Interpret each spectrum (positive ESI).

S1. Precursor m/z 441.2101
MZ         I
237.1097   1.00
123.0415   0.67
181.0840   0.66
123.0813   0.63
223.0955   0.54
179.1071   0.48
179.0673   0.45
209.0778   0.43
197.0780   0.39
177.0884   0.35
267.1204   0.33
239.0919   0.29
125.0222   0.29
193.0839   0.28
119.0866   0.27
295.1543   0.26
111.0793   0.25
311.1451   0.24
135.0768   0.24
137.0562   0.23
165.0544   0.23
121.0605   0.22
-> Ion C20H34NaO9+, likely [M+Na]+ of C20H34O9; structure open. A better scan would help confirm this. Observed at 8.1 min.
Peaks: 239.0919 C12H15O5+; 209.0778 C9H14NaO4+; 197.0780 C8H14NaO4+; 179.1071 C11H15O2+; 179.0673 C8H12NaO3+; 177.0884 C9H14NaO2+; 165.0544 C9H9O3+; 137.0562 C6H10NaO2+; 135.0768 C7H12NaO+; 121.0605 C6H10NaO+; 119.0866 C9H11+

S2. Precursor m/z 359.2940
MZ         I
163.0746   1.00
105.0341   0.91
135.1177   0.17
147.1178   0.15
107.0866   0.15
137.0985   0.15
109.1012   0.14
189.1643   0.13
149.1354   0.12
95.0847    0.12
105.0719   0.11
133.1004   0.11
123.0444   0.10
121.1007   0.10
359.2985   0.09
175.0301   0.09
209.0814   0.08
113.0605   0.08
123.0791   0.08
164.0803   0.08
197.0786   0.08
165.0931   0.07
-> Ion formula probably C24H39O2+. Observed at 7.3 min.
Peaks: 189.1643 C14H21+; 163.0746 C10H11O2+; 147.1178 C11H15+; 135.1177 C10H15+; 133.1004 C10H13+; 121.1007 C9H13+; 113.0605 C6H9O2+; 109.1012 C8H13+; 107.0866 C8H11+; 105.0341 C7H5O+; 95.0847 C7H11+

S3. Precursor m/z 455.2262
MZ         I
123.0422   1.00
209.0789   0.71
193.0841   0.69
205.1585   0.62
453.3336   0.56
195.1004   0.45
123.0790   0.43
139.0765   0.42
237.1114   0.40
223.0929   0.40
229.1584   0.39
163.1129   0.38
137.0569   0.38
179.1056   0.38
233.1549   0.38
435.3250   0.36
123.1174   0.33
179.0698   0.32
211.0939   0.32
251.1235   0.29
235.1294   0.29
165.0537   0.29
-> Ion C21H36NaO9+, likely [M+Na]+ of C21H36O9; structure open. A better scan would help confirm this. Observed at 8.2 min.
Peaks: 251.1235 C12H20NaO4+; 235.1294 C12H20NaO3+; 233.1549 C15H21O2+; 223.0929 C10H16NaO4+; 163.1129 C11H15O+; 139.0765 C8H11O2+; 137.0569 C6H10NaO2+; 123.1174 C9H15+

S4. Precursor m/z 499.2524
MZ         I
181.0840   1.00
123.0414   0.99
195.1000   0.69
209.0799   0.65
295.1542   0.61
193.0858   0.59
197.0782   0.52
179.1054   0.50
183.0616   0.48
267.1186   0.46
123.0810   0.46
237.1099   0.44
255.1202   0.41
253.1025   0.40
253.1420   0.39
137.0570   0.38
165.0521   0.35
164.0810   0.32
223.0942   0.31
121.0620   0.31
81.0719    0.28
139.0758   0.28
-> Formula: undetermined. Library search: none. Observed at 8.2 min.

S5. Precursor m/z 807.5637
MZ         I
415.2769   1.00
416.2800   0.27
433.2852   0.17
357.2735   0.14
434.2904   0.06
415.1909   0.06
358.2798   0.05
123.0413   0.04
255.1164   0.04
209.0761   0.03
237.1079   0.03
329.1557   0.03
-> Ion formula probably C48H80NaO8+. A better scan would help confirm this. Observed at 6.4 min.
Peaks: 415.2769 C24H40NaO4+; 357.2735 C22H38NaO2+

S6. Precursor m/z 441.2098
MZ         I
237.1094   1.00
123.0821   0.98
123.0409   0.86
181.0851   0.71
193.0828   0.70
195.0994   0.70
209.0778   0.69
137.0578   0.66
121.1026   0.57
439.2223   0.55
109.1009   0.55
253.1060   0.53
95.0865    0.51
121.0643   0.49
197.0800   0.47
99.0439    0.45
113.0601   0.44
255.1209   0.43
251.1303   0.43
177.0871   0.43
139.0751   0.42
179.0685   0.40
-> Ion C20H34NaO9+, likely [M+Na]+ of C20H34O9; structure open. A better scan would help confirm this. Observed at 8.1 min.
Peaks: 251.1303 C14H19O4+; 209.0778 C9H14NaO4+; 193.0828 C9H14NaO3+; 177.0871 C9H14NaO2+; 139.0751 C8H11O2+; 121.1026 C9H13+; 121.0643 C8H9O+; 113.0601 C6H9O2+; 109.1009 C8H13+; 99.0439 C5H7O2+; 95.0865 C7H11+

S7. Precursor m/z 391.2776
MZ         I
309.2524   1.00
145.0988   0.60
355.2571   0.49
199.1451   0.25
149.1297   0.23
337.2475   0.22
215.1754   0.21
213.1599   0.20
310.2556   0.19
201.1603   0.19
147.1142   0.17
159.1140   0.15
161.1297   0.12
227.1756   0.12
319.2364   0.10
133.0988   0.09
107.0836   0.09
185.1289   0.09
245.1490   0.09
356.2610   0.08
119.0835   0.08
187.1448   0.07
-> Mass differences fit 2 H2O to 355.2571, 3 H2O to 337.2475. Ranked ion formulas (unconfirmed): C19H39N2O6+, score 0.62. If right, neutral C19H38N2O6, [M+H]+. If C19H39N2O6+: main product ions: 355.2571 C19H35N2O4+, 337.2475 C19H33N2O3+, 319.2364 C19H31N2O2+, 309.2524 C18H33N2O2+, 245.1490 C11H21N2O4+, 227.1756 C12H23N2O2+, 215.1754 C11H23N2O2+, 213.1599 C11H21N2O2+, 201.1603 C10H21N2O2+, 199.1451 C10H19N2O2+, 187.1448 C9H19N2O2+, 185.1289 C9H17N2O2+, 161.1297 C7H17N2O2+, 159.1140 C7H15N2O2+, 149.1297 C6H17N2O2+, 147.1142 C6H15N2O2+, 145.0988 C6H13N2O2+, 133.0988 C5H13N2O2+, 119.0835 C9H11+, 107.0836 C8H11+. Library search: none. Observed at 6.1 min.

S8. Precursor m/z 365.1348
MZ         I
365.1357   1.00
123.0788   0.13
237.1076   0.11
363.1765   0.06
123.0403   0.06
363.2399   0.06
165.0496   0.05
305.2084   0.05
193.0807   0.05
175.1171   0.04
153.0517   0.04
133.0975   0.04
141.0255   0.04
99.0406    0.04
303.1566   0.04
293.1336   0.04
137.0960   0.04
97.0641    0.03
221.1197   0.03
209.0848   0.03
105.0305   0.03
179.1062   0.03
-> Ion formula probably C20H22NaO5+. A better scan would help confirm this. Observed at 7.0 min.

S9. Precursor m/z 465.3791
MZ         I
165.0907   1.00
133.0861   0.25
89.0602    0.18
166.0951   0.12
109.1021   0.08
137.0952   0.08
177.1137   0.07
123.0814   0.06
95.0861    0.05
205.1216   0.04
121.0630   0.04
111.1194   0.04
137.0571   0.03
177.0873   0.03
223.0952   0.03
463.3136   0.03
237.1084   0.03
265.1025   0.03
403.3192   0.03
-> Ion formula probably C25H53O7+. A better scan would help confirm this. Observed at 7.8 min.
Peaks: 205.1216 C13H17O2+; 165.0907 C10H13O2+; 137.0952 C9H13O+; 121.0630 C8H9O+; 109.1021 C8H13+; 95.0861 C7H11+
Candidates for C25H52O7 [M+H]+, with the chance of each: CCCCCCCCCCCCCOCCOCCOCCOCCOCCOCCO, p=0.31; CC(C)CCCCCCCCCCOCCOCCOCCOCCOCCOCCO, p=0.03; something else, p=0.66

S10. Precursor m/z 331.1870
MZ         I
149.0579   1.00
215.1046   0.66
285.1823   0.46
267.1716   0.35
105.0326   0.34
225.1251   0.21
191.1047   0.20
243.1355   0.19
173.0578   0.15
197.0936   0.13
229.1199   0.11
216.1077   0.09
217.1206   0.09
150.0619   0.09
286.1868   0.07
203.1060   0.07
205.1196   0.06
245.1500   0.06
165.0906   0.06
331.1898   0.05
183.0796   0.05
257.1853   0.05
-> [M+H]+ of C20H26O4; a weak lead is Carnosol, CC(C)c1cc2c(c(O)c1O)C13CCCC(C)(C)C1CC2OC3=O or something close to it. Observed at 6.5 min.
Peaks: 331.1898 precursor; 285.1823 C19H25O2+ loss of CH2O2; 267.1716 C19H23O+ loss of CH2O2 + H2O; 243.1355 C16H19O2+ loss of C4H8O2; 229.1199 C15H17O2+; 225.1251 C16H17O+; 217.1206 C14H17O2+; 215.1046 C14H15O2+; 203.1060 C13H15O2+; 197.0936 C14H13O+; 191.1047 C12H15O2+; 183.0796 C13H11O+; 173.0578 C11H9O2+; 165.0906 C10H13O2+; 149.0579 C9H9O2+; 105.0326 C7H5O+
Candidates for C20H26O4 [M+H]+, with the chance of each: Carnosol, CC(C)c1cc2c(c(O)c1O)C13CCCC(C)(C)C1CC2OC3=O, p=0.36; CC(C)c1cc(O)c2c(c1O)C1CC3C(C)(C)CCCC23C(=O)O1, p=0.07; CC(C)c1cc2c(c(O)c1O)C1C3CCC(C)(C)C1CC2OC3=O, p=0.06; CC(C)c1cc2c(c(O)c1O)C13CCCC(C)(COC1=O)C3CC2, p=0.05; CC(C)C1=CC(=O)C2=C(CCC3C(C)(C)CCCC23C(=O)O)C1=O, p=0.04; something else, p=0.42

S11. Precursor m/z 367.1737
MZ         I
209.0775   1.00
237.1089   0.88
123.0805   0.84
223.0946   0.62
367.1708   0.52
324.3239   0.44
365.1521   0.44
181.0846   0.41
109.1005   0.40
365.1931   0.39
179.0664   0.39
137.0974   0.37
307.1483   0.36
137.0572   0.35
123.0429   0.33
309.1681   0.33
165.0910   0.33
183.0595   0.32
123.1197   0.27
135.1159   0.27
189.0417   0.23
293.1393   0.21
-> Ion formula probably C17H28NaO7+. The call may need more than this one scan. Observed at 8.0 min.
Peaks: 367.1708 precursor; 307.1483 C15H24NaO5+ loss of C2H4O2; 293.1393 C16H21O5+ loss of CH7NaO2; 237.1089 C11H18NaO4+; 209.0775 C9H14NaO4+; 179.0664 C8H12NaO3+; 165.0910 C10H13O2+; 137.0974 C9H13O+; 137.0572 C6H10NaO2+

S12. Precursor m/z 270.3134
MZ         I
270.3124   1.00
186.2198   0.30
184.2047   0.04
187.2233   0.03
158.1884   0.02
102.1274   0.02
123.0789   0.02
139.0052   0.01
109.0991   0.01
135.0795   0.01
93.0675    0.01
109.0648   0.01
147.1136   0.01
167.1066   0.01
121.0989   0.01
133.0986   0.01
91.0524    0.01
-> Ion formula probably C18H40N+. A better scan would help confirm this. Observed at 6.7 min.
Peaks: 270.3124 precursor; 186.2198 C12H28N+ loss of C6H12; 184.2047 C12H26N+ loss of C6H14; 158.1884 C10H24N+; 102.1274 C6H16N+

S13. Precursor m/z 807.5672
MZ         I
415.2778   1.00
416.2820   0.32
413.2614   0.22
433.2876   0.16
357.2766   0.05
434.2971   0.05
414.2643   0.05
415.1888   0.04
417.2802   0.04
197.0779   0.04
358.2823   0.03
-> Ion formula probably C48H80NaO8+. A better scan would help confirm this. Observed at 6.5 min.
Peaks: 415.2778 C24H40NaO4+; 413.2614 C24H38NaO4+

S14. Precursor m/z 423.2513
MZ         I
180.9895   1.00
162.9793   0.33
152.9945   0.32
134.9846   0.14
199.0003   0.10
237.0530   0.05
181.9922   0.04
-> [M+H]+ of C20H39O7P; best candidate, uncertain: dibutyl 2-dibutoxyphosphorylbutanedioate, CCCCOC(=O)CC(C(=O)OCCCC)P(=O)(OCCCC)OCCCC. A better scan would help confirm this. Observed at 7.9 min.
Peaks: 237.0530 C8H14O6P+; 180.9895 C4H6O6P+; 162.9793 C4H4O5P+; 152.9945 C3H6O5P+; 134.9846 C3H4O4P+
Candidates for C20H39O7P [M+H]+, with the chance of each: dibutyl 2-dibutoxyphosphorylbutanedioate, CCCCOC(=O)CC(C(=O)OCCCC)P(=O)(OCCCC)OCCCC, p=0.57; something else, p=0.43

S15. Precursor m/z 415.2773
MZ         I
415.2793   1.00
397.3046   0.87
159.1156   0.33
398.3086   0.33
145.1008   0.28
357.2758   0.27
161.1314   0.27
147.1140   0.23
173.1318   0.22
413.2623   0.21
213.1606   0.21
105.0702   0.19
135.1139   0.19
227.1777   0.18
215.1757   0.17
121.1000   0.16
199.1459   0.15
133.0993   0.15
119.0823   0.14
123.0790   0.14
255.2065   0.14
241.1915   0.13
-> Ion formula C24H40NaO4+; adduct and structure open. Observed at 6.5 min.
Peaks: 415.2793 precursor; 145.1008 C11H13+; 105.0702 C8H9+

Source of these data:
Sample origin: Homo sapiens
MS platform: maXis
Material: feces (swab extract)
Extract: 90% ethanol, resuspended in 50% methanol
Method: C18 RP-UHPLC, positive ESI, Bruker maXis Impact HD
Study: feeding study
